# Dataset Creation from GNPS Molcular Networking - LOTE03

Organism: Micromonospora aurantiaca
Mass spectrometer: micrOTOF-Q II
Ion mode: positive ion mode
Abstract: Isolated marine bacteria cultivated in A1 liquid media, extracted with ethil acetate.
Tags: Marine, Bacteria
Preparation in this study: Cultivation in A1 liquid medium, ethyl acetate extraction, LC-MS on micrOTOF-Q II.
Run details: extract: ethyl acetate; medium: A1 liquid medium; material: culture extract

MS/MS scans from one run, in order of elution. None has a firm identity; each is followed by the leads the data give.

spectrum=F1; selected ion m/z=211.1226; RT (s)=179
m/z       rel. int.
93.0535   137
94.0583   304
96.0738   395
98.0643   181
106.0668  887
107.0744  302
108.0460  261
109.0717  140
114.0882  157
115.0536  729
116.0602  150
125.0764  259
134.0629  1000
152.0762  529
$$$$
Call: The ion at 106.0668 would be the monomer if this is a proton-bound dimer. No formula scored well. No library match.

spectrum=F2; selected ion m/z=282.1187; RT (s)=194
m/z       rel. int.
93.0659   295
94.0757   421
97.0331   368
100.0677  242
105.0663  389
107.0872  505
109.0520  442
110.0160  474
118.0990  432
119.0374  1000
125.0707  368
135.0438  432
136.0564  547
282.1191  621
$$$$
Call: C11H16N5O4+; most likely C11H15N5O4 as [M+H]+. No structure assigned. This scan alone may not settle the call. Estimated probability 0.72.
Peaks:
- 282.1191 precursor
- 135.0438 C8H7O2+
- 125.0707 C6H9N2O+
- 109.0520 C4H5N4+
- 107.0872 C8H11+
- 105.0663 C3H9N2O2+
- 93.0659 C2H9N2O2+

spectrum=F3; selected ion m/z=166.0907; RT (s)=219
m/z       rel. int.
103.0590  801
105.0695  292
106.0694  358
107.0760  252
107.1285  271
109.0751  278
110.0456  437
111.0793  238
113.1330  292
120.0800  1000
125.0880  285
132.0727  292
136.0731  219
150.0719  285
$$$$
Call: Neutral losses: C2H4O2 to 106.0694. No formula scored well. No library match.

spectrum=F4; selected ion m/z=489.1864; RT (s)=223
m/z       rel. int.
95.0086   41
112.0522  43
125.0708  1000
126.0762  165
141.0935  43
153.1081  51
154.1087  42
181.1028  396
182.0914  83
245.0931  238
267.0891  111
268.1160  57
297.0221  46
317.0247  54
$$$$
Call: Tentative composition C20H33N4O6S2+. This scan alone may not settle the call. Estimated probability 0.77.
Candidates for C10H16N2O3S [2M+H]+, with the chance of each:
- 0.30 Cyclo(L-Pro-OMet), C[S+]([O-])CCC1NC(=O)C2CCCN2C1=O
- 0.70 something else
Peaks:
- 317.0247 C11H13N2O5S2+
- 182.0914 C8H12N3O2+
- 125.0708 C6H9N2O+

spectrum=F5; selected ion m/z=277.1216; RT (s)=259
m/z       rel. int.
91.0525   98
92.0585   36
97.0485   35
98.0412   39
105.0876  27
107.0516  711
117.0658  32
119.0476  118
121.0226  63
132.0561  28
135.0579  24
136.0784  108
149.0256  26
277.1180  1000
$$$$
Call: Tentative composition C14H17N2O4+. This scan alone may not settle the call.

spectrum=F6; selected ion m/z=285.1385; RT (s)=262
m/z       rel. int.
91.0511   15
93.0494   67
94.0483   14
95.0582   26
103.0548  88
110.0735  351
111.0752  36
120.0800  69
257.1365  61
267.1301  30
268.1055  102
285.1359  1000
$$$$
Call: Tentative composition C15H17N4O2+. Estimated probability 0.86.
Candidates, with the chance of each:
- 0.30 Phe-his, NC(Cc1ccccc1)C(=O)NC(Cc1cnc[nH]1)C(=O)O as [M+H-H2O]+
- 0.30 CYCLO(-HIS-PHE), O=C1NC(Cc2cnc[nH]2)C(=O)NC1Cc1ccccc1 as [M+H]+
- 0.40 something else
Peaks:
- 285.1359 precursor
- 268.1055 C15H14N3O2+ loss of NH3
- 120.0800 C8H10N+
- 103.0548 C8H7+
- 91.0511 C2H7N2O2+

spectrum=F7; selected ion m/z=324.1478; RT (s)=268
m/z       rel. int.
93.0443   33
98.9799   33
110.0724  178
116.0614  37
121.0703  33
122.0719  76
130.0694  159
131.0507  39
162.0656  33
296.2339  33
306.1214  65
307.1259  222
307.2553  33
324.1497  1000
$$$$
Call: No formula scored well. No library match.

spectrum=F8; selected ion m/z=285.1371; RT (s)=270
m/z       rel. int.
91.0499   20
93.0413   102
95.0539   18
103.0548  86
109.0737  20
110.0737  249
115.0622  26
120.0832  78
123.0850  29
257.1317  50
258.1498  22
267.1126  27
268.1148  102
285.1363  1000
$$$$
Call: Tentative composition C15H17N4O2+. This scan alone may not settle the call.

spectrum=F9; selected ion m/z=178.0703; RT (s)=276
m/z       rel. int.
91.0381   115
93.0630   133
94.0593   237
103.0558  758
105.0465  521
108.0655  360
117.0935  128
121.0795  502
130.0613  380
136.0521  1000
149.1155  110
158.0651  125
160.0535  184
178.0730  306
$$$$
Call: Small ions: 91.0381 C3H7O3+. No formula scored well. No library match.

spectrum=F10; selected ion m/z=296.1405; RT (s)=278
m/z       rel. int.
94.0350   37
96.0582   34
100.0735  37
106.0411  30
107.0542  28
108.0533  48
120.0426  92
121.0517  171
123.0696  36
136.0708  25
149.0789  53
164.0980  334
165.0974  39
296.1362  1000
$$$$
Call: Tentative composition C17H18N3O2+.

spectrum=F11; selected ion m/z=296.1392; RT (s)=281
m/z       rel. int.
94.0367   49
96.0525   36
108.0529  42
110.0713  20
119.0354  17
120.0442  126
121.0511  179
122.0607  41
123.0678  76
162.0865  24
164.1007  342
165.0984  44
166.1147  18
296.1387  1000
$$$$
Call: C12H18N5O4+; most likely C12H17N5O4 as [M+H]+. No structure assigned. This scan alone may not settle the call. Estimated probability 0.77.
Candidates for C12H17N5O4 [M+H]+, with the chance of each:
- 0.30 N6,N6-Dimethyladenosine, CN(C)c1ncnc2c1ncn2C1OC(CO)C(O)C1O
- 0.70 something else
Peaks:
- 296.1387 precursor
- 165.0984 C4H13N4O3+
- 162.0865 C5H12N3O3+
- 123.0678 C5H7N4+
- 122.0607 C7H8NO+
- 120.0442 C7H6NO+
- 110.0713 C5H8N3+

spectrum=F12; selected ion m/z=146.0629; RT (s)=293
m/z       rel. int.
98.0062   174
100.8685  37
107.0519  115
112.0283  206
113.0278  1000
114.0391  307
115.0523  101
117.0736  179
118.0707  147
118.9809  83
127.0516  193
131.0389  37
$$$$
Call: Ranked ion formulas (unconfirmed): C6H12NOS+ (50% of fragment height). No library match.

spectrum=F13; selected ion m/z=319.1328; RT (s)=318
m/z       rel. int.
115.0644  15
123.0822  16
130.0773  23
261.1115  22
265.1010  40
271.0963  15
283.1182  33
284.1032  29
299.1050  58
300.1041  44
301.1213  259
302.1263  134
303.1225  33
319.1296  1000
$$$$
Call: Neutral losses: H2O to 301.1213, 3 H2O to 265.1010. Small ions: 123.0822 C8H11O+. No formula scored well. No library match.

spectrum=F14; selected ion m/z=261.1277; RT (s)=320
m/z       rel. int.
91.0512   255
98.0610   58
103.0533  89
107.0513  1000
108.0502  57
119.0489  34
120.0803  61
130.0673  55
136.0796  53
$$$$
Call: Ranked ion formulas (unconfirmed): C11H21N2O3S+ (74% of fragment height). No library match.

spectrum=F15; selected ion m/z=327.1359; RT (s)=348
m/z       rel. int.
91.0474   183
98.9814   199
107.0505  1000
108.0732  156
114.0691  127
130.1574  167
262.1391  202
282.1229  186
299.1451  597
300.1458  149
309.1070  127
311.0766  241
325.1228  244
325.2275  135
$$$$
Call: Tentative composition C18H19N2O4+.

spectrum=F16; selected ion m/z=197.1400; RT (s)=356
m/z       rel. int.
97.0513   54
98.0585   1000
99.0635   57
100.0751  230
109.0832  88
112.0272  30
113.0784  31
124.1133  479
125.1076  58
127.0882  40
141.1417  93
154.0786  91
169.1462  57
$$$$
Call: Small ions: 124.1133 C8H14N+. Ranked ion formulas (unconfirmed): C9H17N4O+ (58% of fragment height). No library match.

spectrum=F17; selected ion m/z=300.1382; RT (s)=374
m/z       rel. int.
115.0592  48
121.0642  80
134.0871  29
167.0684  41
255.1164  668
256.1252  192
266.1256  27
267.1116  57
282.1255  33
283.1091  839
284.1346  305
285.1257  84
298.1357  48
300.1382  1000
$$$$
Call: Composition C16H18N3O3+; not identified further. This scan alone may not settle the call.

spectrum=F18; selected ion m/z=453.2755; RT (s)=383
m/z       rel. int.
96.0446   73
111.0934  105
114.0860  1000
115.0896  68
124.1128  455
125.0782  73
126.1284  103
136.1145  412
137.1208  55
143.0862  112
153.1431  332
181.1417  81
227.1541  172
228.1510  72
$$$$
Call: Small ions: 143.0862 C11H11+, 126.1284 C8H16N+, 124.1128 C8H14N+, 111.0934 C6H11N2+. No formula scored well. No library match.

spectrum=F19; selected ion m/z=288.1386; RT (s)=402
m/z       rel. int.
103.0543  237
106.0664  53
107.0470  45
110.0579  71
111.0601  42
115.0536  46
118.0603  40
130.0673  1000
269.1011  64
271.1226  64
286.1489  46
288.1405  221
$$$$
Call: Ranked ion formulas (unconfirmed): C12H22N3O3S+ (65% of fragment height). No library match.

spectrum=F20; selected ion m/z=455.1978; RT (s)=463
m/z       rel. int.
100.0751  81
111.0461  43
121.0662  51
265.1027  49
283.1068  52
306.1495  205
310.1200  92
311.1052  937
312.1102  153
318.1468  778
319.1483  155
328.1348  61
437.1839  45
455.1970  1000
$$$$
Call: Ranked ion formulas (unconfirmed): C18H36N2O7PS+ (97% of fragment height). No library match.

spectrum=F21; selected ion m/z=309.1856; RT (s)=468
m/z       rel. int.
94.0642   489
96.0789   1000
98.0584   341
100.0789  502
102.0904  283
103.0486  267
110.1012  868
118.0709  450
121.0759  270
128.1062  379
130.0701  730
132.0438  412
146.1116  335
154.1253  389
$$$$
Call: Small ions: 103.0486 C3H7N2O2+. No formula scored well. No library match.

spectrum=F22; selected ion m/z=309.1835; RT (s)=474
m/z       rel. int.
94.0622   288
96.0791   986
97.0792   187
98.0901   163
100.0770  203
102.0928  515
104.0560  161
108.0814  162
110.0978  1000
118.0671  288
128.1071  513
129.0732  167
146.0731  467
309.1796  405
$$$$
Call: Small ions: 110.0978 C7H12N+, 108.0814 C7H10N+. Ranked ion formulas (unconfirmed): C16H25N2O4+ (64% of fragment height). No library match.

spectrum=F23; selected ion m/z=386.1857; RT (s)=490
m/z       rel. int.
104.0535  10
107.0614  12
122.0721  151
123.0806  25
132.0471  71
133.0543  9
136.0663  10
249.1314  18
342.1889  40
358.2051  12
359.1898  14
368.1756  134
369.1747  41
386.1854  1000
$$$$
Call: C19H24N5O4+; most likely C19H23N5O4 as [M+H]+. No structure assigned. Estimated probability 0.71.
Peaks:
- 386.1854 precursor
- 368.1756 C19H22N5O3+ loss of H2O
- 342.1889 C18H24N5O2+ loss of CO2
- 123.0806 C8H11O+
- 122.0721 C6H8N3+
- 107.0614 C6H7N2+

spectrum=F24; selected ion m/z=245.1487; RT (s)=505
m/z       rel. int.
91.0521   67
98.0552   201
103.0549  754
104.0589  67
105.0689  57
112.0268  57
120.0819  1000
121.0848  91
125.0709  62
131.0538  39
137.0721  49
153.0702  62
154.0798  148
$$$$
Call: Tentative composition C11H21N2O4+. This spectrum alone may not be enough to confirm it. Estimated probability 0.64.
Peaks:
- 125.0709 C6H9N2O+
- 120.0819 C8H10N+
- 105.0689 C8H9+
- 103.0549 C8H7+
- 91.0521 C2H7N2O2+

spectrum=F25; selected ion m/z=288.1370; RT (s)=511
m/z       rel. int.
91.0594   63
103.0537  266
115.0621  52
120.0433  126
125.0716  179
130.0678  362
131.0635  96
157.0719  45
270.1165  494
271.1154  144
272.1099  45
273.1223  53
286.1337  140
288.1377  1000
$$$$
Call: Tentative composition C15H18N3O3+. This scan alone may not settle the call.

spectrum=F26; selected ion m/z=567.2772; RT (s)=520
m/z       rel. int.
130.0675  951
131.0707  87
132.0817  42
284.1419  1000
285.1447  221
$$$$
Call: Composition C32H35N6O4+; not identified further.

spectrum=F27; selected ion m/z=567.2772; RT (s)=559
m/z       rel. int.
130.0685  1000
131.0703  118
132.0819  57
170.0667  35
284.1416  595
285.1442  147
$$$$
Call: Composition C32H35N6O4+; not identified further. Some main peaks are unassigned, so the spectrum may be mixed.

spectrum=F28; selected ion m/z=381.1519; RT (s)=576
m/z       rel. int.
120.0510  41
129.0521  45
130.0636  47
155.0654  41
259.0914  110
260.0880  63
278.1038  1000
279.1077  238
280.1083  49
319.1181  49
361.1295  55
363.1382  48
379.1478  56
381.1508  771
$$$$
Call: Ranked ion formulas (unconfirmed): C15H29N2O5S2+ (81% of fragment height). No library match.

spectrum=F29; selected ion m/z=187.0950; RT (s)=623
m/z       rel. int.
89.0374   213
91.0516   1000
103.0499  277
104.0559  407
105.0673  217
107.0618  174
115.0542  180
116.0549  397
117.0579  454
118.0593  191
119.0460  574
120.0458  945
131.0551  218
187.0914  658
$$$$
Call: No formula scored well. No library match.
